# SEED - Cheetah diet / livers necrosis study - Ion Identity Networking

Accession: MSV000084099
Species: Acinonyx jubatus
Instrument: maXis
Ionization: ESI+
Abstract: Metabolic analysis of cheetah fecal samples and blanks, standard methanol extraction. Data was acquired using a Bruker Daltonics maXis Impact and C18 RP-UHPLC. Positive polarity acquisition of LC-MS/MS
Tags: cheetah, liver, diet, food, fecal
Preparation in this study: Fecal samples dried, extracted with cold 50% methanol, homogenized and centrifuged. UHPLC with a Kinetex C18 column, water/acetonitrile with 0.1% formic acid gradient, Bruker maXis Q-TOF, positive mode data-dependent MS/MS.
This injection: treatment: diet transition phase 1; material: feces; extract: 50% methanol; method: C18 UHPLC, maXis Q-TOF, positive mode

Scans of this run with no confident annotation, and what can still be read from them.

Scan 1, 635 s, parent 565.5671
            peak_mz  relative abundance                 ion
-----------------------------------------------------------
            281.293                 123
            282.281                 864         C18H36NO+
            283.282                 202
            299.306                 228        C18H39N2O+
            300.312                  47
            309.327                 161         C20H41N2+
            310.310                1000         C20H40NO+
            311.315                 227
            312.319                  47
            327.342                 164
            563.377                  62
            565.565                 121 C36H73N2O2+ (precursor)
[M+H]+ of C36H72N2O2; probably N-[2-(hexadecanoylamino)ethyl]octadecanamide, CCCCCCCCCCCCCCCCCC(=O)NCCNC(=O)CCCCCCCCCCCCCCC or a near isomer. Likely class: Fatty Acyls. (p = 0.73).
Possible structures for C36H72N2O2 [M+H]+ (probability): N-[2-(hexadecanoylamino)ethyl]octadecanamide, CCCCCCCCCCCCCCCCCC(=O)NCCNC(=O)CCCCCCCCCCCCCCC (73%); not listed (27%)

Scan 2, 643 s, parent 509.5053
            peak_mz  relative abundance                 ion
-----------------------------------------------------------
            226.217                 173         C14H28NO+
            227.222                  53
            253.263                 175
            254.249                1000         C16H32NO+
            255.253                 202
            271.274                 138        C16H35N2O+
            281.298                 156         C18H37N2+
            282.281                 994         C18H36NO+
            283.283                 204
            299.305                 121        C18H39N2O+
            310.312                 227         C20H40NO+
            311.313                  44
            507.335                  43
            509.504                  66 C32H65N2O2+ (precursor)
[M+H]+ of C32H64N2O2; a weak lead is N-[2-(tetradecanoylamino)ethyl]hexadecanamide, CCCCCCCCCCCCCCCC(=O)NCCNC(=O)CCCCCCCCCCCCC or something close to it. Likely class: Fatty Acyls. (p = 0.50).
Possible structures for C32H64N2O2 [M+H]+ (probability): N-[2-(tetradecanoylamino)ethyl]hexadecanamide, CCCCCCCCCCCCCCCC(=O)NCCNC(=O)CCCCCCCCCCCCC (50%); not listed (50%)

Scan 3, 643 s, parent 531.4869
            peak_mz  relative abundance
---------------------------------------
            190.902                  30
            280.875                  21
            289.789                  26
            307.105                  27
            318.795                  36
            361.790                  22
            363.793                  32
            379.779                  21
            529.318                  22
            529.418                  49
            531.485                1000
Ion formula C32H64N2NaO2+; adduct and structure open. This ion alone may not settle the call.

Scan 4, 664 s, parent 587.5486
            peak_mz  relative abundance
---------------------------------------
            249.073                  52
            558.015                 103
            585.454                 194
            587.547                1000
Likely inorganic or metal-containing ion. A better scan would help confirm this. (p = 0.78)

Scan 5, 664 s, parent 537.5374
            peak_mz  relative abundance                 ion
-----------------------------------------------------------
            281.293                 197
            282.280                1000         C18H36NO+
            283.284                 212
            284.284                  43
            299.308                 194        C18H39N2O+
            309.114                  49
            318.794                 132
            319.790                  75
            327.104                  43
            336.806                  85
            354.816                  56
            363.789                 153
            381.800                 174
            408.789                  53
            415.801                  44
            426.801                 108
            453.782                  62
            471.796                  57
            497.283                  41
            535.316                  58
[M+H]+ of C34H68N2O2; a weak lead is N-[2-(hexadecanoylamino)ethyl]hexadecanamide, CCCCCCCCCCCCCCCC(=O)NCCNC(=O)CCCCCCCCCCCCCCC or something close to it. Likely class: Fatty Acyls. A better scan would help confirm this. (p = 0.68).
Possible structures for C34H68N2O2 [M+H]+ (probability): N-[2-(hexadecanoylamino)ethyl]hexadecanamide, CCCCCCCCCCCCCCCC(=O)NCCNC(=O)CCCCCCCCCCCCCCC (68%); not listed (32%)

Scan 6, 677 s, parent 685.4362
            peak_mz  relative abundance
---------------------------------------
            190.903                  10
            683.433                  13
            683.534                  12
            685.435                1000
Ion formula C42H63NaO4P+; adduct and structure open. This ion alone may not settle the call.

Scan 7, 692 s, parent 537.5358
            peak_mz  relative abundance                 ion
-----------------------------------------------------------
            281.296                 197         C18H37N2+
            282.280                1000         C18H36NO+
            283.283                 188
            299.306                 208        C18H39N2O+
            300.310                  44
[M+H]+ of C34H68N2O2; a weak lead is N-[2-(hexadecanoylamino)ethyl]hexadecanamide, CCCCCCCCCCCCCCCC(=O)NCCNC(=O)CCCCCCCCCCCCCCC or something close to it. Likely class: Fatty Acyls. (p = 0.68).
Possible structures for C34H68N2O2 [M+H]+ (probability): N-[2-(hexadecanoylamino)ethyl]hexadecanamide, CCCCCCCCCCCCCCCC(=O)NCCNC(=O)CCCCCCCCCCCCCCC (68%); not listed (32%)

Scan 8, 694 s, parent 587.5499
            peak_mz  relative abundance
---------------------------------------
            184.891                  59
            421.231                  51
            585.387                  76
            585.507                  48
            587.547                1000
Likely inorganic or metal-containing ion. A better scan would help confirm this. (p = 0.78)

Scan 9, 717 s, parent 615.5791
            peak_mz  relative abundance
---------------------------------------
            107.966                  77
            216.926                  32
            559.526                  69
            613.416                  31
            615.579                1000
Likely inorganic or metal-containing ion. A better scan would help confirm this. (p = 0.78)

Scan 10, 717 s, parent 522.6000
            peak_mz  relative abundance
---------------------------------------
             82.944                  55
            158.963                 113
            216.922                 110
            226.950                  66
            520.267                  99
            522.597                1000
Likely inorganic or metal-containing ion. (p = 0.80)

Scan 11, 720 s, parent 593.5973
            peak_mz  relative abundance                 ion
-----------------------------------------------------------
             90.978                  41
            158.968                  45
            309.327                 185         C20H41N2+
            310.312                1000         C20H40NO+
            311.312                 291
            327.339                 260        C20H43N2O+
            328.340                  73
            591.412                  57
            593.597                  76 C38H77N2O2+ (precursor)
[M+H]+ of C38H76N2O2; probably CCCCCCCCCCCCCCCCCC(=O)NCCNC(=O)CCCCCCCCCCCCCCCCC or a near isomer. Likely class: Fatty Acyls. (p = 0.75).
Possible structures for C38H76N2O2 [M+H]+ (probability): CCCCCCCCCCCCCCCCCC(=O)NCCNC(=O)CCCCCCCCCCCCCCCCC (75%); not listed (25%)

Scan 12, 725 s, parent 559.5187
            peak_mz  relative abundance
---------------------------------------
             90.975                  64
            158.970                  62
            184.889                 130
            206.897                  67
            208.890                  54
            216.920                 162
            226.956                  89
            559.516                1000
Likely inorganic or metal-containing ion. (p = 0.80)

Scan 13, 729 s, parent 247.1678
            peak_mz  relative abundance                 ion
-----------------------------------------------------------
            107.061                  57           C6H7N2+
            124.088                1000          C6H10N3+
            125.089                  43
            148.088                 260          C8H10N3+
            165.114                 108          C8H13N4+
Tentative composition C12H19N6+. (p = 0.74)

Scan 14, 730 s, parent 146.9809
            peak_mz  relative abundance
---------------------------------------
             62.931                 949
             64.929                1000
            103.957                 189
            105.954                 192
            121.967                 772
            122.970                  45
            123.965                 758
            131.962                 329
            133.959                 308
Likely inorganic or metal-containing ion. (p = 0.80)

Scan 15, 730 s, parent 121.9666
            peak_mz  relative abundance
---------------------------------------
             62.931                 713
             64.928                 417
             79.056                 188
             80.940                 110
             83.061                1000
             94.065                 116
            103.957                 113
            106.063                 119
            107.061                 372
Likely inorganic or metal-containing ion. (p = 0.80)

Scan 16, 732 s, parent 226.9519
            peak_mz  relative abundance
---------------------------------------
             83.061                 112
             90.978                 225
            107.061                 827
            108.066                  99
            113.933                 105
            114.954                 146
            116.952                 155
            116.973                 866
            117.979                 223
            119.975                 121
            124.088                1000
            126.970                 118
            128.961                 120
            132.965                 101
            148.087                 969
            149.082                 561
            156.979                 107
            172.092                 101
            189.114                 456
Likely inorganic or metal-containing ion. A better scan would help confirm this. (p = 0.78)
